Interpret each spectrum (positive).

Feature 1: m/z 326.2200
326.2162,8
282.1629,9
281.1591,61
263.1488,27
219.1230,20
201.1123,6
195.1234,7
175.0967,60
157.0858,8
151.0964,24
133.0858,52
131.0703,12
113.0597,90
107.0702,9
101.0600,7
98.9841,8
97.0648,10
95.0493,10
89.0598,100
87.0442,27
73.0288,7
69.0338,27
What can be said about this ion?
Low-mass fragments fit 107.0702 C4H11O3+, 89.0598 C4H9O2+, 87.0442 C4H7O2+, 73.0288 C3H5O2+. Often a marker: 89.0598 (polyethylene glycol unit); isomers are possible. Eluted at 0.9 min.

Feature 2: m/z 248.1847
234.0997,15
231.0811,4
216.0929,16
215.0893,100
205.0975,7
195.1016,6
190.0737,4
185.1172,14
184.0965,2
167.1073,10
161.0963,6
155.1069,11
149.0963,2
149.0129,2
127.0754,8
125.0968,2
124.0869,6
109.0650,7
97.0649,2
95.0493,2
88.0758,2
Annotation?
Ion formula probably C12H26NO4+. Some main peaks are unassigned, so the spectrum may be mixed. Eluted at 0.8 min.

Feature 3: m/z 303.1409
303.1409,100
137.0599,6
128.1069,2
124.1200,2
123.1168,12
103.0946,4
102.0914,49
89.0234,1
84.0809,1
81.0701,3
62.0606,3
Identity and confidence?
Composition C12H24NaO7+; not identified further. This ion alone may not settle the call. Eluted at 0.9 min.

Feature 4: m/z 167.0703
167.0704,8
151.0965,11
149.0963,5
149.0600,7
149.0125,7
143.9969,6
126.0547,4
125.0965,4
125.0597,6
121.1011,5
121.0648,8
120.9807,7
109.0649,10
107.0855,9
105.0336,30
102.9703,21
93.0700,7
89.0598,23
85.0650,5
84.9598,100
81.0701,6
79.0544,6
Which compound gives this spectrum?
Composition C9H11O3+; not identified further. Possibly formed in the source. Some main peaks are unassigned, so the spectrum may be mixed. Eluted at 0.8 min.

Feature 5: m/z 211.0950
211.0940,38
195.1227,72
177.1124,7
175.0971,3
167.0702,2
151.0966,6
150.0632,9
149.0598,85 "C9H9O2+ loss of C2H6O2"
146.9741,3
133.0859,41
112.0281,2
107.0704,11 "C4H11O3+"
106.0369,4
105.0335,53 "C7H5O+"
95.0492,3
89.0598,100 "C4H9O2+"
87.0442,9 "C4H7O2+"
Identity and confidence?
Ion formula probably C11H15O4+. This spectrum alone may not be enough to confirm it. Eluted at 0.8 min.
Ranked candidates for C11H14O4 [M+H]+: 2-(2-Hydroxyethoxy)ethyl benzoate, O=C(OCCOCCO)c1ccccc1 (0.44); none of these (0.56)

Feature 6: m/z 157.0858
157.0861,15 "C8H13O3+ precursor"
140.0788,3
139.0754,30 "C8H11O2+ loss of H2O"
126.0437,4
125.0026,50
113.9638,5
111.9684,4
111.0805,25 "C7H11O+ loss of CH2O2"
111.0442,4 "C6H7O2+ loss of C2H6O"
106.9920,30
98.0682,7
98.0601,3
97.0649,100 "C6H9O+ loss of C2H4O2"
97.0077,16
95.0854,3
93.0700,6 "C7H9+ loss of CH2O2 + H2O"
87.0441,4
84.0152,3
78.9973,4
69.0703,4
56.9653,3
55.0184,6 "C3H3O+"
Identity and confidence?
C8H13O3+; most likely C8H12O3 as [M+H]+. No structure assigned. Eluted at 0.9 min.
Ranked candidates for C8H12O3 [M+H]+: 6-(2-oxopropyl)oxan-2-one, CC(=O)CC1CCCC(=O)O1 (0.14); 5-butanoyloxolan-2-one, CCCC(=O)C1CCC(=O)O1 (0.08); 3-(3-oxobutyl)oxolan-2-one, CC(=O)CCC1CCOC1=O (0.04); none of these (0.74)

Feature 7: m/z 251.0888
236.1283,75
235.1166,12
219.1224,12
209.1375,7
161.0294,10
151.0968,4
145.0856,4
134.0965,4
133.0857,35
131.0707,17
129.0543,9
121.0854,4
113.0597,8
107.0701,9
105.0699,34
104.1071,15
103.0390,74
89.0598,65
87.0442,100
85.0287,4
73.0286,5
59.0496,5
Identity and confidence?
Low-mass fragments fit 131.0707 C6H11O3+, 107.0701 C4H11O3+, 105.0699 C8H9+, 104.1071 C5H14NO+, 103.0390 C4H7O3+, 89.0598 C4H9O2+, 87.0442 C4H7O2+, 73.0286 C3H5O2+. Often a marker: 104.1071 (choline), 89.0598 (polyethylene glycol unit); isomers are possible. Eluted at 0.9 min.

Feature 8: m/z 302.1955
302.1958,64 "C15H28NO5+ precursor"
151.0391,4
133.0859,3
128.1071,3
124.1203,3
123.1168,29 "C9H15+"
103.0949,4
102.0914,100 "C5H12NO+"
89.0597,3
89.0235,5 "C3H5O3+"
87.0443,3
81.0702,5 "C6H9+"
62.0606,6 "C2H8NO+"
Best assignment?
[M+H]+ of C15H27NO5; best candidate, uncertain: CC1(C)CC(OC(=O)CCC(=O)O)CC(C)(C)N1CCO. Eluted at 0.8 min.
Ranked candidates for C15H27NO5 [M+H]+: CC1(C)CC(OC(=O)CCC(=O)O)CC(C)(C)N1CCO (0.65); CC1(C)CC(O)CC(C)(C)N1CCOC(=O)CCC(=O)O (0.05); CCON1C(C)(C)CC(OC(=O)CCC(=O)O)CC1(C)C (0.04); CC(O)N1C(C)(C)CC(OC(=O)CCC(=O)O)CC1(C)C (0.03); none of these (0.23)

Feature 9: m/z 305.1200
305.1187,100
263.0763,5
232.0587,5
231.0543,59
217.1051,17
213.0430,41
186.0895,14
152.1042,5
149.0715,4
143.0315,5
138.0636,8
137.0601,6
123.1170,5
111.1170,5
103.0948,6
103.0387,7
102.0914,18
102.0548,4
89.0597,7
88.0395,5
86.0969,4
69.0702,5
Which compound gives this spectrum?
Low-mass fragments fit 123.1170 C9H15+, 111.1170 C8H15+, 103.0387 C4H7O3+, 102.0548 C4H8NO2+, 89.0597 C4H9O2+, 88.0395 C3H6NO2+, 86.0969 C5H12N+, 69.0702 C5H9+. Eluted at 0.9 min.

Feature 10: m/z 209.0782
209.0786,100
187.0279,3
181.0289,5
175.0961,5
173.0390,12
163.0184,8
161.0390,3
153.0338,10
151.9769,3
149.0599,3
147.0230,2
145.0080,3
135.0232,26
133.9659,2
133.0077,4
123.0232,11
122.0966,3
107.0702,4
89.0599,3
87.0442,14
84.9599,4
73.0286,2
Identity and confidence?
Composition C9H14NaO4+; not identified further. This ion alone may not settle the call. Eluted at 0.8 min.

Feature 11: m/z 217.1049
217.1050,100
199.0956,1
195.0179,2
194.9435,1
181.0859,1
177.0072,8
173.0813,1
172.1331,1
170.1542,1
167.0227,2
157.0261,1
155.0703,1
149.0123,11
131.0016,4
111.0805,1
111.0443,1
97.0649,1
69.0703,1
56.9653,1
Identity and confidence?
Ion formula probably C9H14N4NaO+. A better scan would help confirm this. Eluted at 0.9 min.

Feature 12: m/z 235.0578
235.0578,100 "C10H12NaO5+ precursor"
207.0544,3
199.0963,5
189.0434,3
181.0860,2
179.1069,2
177.0070,4
175.9966,2
164.9845,3
155.1066,3
153.0908,2
149.0117,4
133.0859,3
131.0703,2 "C6H11O3+"
121.0860,3
105.0700,2 "C8H9+"
103.0752,3
103.0390,20 "C4H7O3+"
89.0599,16 "C4H9O2+"
87.0442,14 "C4H7O2+"
59.0496,3 "C3H7O+"
57.0703,2 "C4H9+"
Annotation?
Ion formula probably C10H12NaO5+. This ion alone may not settle the call. Eluted at 0.9 min.

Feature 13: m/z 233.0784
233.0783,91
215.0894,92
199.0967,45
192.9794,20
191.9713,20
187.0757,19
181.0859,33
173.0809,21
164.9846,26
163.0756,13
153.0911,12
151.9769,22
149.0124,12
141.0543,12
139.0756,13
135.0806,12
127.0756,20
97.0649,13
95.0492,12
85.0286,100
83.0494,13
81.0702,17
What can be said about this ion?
Low-mass fragments fit 85.0286 C4H5O2+, 81.0702 C6H9+. Eluted at 0.8 min.

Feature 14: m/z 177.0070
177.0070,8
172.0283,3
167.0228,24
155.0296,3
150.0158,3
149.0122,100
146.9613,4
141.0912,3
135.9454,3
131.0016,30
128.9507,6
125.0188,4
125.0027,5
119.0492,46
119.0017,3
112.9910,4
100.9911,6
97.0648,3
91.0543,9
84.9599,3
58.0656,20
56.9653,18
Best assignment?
Likely calcium adduct ion: CaC4H9O5+. Eluted at 0.9 min.

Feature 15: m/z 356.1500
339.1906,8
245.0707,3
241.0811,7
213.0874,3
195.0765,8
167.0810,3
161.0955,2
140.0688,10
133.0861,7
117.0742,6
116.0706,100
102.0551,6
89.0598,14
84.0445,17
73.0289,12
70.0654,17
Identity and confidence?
Low-mass fragments fit 116.0706 C5H10NO2+, 102.0551 C4H8NO2+, 89.0598 C4H9O2+, 84.0445 C4H6NO+, 73.0289 C3H5O2+, 70.0654 C4H8N+. Often a marker: 84.0445 (glutamate or glutamine fragment), 70.0654 (proline immonium); isomers are possible. Eluted at 0.8 min.

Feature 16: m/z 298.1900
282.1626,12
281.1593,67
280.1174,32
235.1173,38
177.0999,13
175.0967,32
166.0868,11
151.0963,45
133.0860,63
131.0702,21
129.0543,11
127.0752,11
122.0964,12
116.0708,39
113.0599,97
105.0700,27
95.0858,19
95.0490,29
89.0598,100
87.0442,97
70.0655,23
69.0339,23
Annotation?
Low-mass fragments fit 122.0964 C8H12N+, 105.0700 C8H9+, 95.0858 C7H11+, 89.0598 C4H9O2+, 87.0442 C4H7O2+, 70.0655 C4H8N+, 69.0339 C4H5O+. Often a marker: 89.0598 (polyethylene glycol unit), 70.0655 (proline immonium); isomers are possible. Eluted at 0.8 min.

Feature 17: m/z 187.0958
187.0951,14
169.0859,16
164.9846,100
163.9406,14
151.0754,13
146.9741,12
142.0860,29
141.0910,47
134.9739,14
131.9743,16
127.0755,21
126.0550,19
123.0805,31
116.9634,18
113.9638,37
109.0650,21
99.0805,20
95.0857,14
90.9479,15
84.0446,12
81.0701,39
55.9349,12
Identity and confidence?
Composition C9H15O4+; not identified further. A better scan would help confirm this. Some main peaks are unassigned, so the spectrum may be mixed. Eluted at 0.8 min.

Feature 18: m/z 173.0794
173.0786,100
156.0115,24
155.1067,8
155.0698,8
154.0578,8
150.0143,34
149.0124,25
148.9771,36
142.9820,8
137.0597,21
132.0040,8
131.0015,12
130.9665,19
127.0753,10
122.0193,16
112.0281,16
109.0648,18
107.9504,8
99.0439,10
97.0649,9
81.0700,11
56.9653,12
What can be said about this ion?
Precursor loses H2O to 155.0698, CH2O2 to 127.0753. Low-mass fragments fit 81.0700 C6H9+. Eluted at 0.8 min.

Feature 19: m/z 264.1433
264.1441,16 "C11H22NO6+ precursor"
246.1337,22 "C11H20NO5+ loss of H2O"
246.0736,13
245.0695,70
189.0431,29
183.1011,12 "C10H15O3+ loss of CH7NO3"
175.0968,24 "C8H15O4+ loss of C3H7NO2"
171.0332,13
169.0860,5 "C9H13O3+ loss of C2H9NO3"
158.0813,7 "C7H12NO3+"
149.0122,54
140.0707,6 "C7H10NO2+"
131.0014,23
114.0553,28 "C5H8NO2+"
113.0596,14 "C6H9O2+"
96.0445,100 "C5H6NO+"
89.0599,31 "C4H9O2+"
87.0441,77 "C4H7O2+"
86.0601,36 "C4H8NO+"
84.0445,19 "C4H6NO+"
68.0498,72 "C4H6N+"
56.9652,6
Annotation?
Ion formula probably C11H22NO6+. Eluted at 0.8 min.
Ranked candidates for C11H21NO6 [M+H]+: tert-butyl N-(4,5-dihydroxy-6-methoxyoxan-3-yl)carbamate, COC1OCC(NC(=O)OC(C)(C)C)C(O)C1O (0.05); CCOC(=O)CCC1NC(C(O)CO)C(O)C1O (0.05); none of these (0.90)

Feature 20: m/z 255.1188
255.1204,100 "C11H20NaO5+ precursor"
239.1491,30
237.1600,14
236.1281,5
219.1494,8
177.1121,3
175.0967,11 "C8H15O4+ loss of C3H5NaO"
159.1016,5 "C8H15O3+ loss of C3H5NaO2"
151.0966,5 "C6H15O4+"
149.0601,3
133.0860,21
131.0700,5 "C6H11O3+"
125.0709,3
123.0551,3
115.0754,78 "C6H11O2+"
113.0597,8 "C6H9O2+"
107.0703,5 "C4H11O3+"
105.0701,3
89.0598,33 "C4H9O2+"
87.0442,41 "C4H7O2+"
73.0287,15 "C3H5O2+"
71.0496,14 "C4H7O+"
Which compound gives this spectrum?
Ion formula probably C11H20NaO5+. A better scan would help confirm this. Eluted at 0.8 min.

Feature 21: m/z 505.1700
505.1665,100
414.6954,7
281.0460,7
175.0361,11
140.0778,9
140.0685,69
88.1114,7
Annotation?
Ion formula probably C23H30NaO11+. A better scan would help confirm this. Eluted at 0.8 min.

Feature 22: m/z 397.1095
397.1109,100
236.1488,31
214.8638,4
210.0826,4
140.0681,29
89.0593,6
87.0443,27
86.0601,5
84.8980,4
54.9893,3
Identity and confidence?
Ion formula probably C16H22NaO10+. A better scan would help confirm this. Eluted at 0.9 min.

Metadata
Species: Homo sapiens
MS platform: Q Exactive
Study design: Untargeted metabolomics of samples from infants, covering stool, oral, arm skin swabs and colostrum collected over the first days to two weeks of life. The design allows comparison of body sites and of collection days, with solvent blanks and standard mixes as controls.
This injection: time: day 7; extract: ethanol-water (9:1); material: feces; method: C18 reverse phase, positive ESI, Q Exactive
